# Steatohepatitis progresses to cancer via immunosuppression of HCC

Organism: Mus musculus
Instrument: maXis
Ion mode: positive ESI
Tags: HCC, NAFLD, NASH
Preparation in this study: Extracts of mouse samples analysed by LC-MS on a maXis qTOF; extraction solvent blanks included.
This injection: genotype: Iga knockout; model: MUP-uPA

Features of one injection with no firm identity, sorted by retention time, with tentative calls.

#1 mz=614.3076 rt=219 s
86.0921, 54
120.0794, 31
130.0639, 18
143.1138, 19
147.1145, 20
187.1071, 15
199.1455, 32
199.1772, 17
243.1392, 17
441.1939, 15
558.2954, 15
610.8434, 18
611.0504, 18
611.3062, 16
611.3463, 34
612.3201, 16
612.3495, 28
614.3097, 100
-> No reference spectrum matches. No confident formula. Low-mass fragments fit 130.0639 C9H8N+.

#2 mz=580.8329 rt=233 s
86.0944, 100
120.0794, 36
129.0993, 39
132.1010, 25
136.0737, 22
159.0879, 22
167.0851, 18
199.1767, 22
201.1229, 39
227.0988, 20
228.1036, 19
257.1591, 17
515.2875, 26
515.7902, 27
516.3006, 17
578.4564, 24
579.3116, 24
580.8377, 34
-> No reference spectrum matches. No confident formula.

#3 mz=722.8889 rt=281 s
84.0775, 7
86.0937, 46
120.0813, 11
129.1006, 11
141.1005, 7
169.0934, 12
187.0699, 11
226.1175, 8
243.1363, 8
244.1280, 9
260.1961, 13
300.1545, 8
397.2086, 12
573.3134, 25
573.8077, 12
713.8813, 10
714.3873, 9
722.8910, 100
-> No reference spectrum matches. No confident formula. Low-mass fragments fit 120.0813 C8H10N+.

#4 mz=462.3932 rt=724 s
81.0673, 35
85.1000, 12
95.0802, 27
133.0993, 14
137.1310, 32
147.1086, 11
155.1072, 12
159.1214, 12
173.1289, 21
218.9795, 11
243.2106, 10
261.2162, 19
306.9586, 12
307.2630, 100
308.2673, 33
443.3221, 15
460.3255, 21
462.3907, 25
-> Tentative composition C29H52NO3+. A better scan would help confirm this. Some main peaks are unassigned, so the spectrum may be mixed.
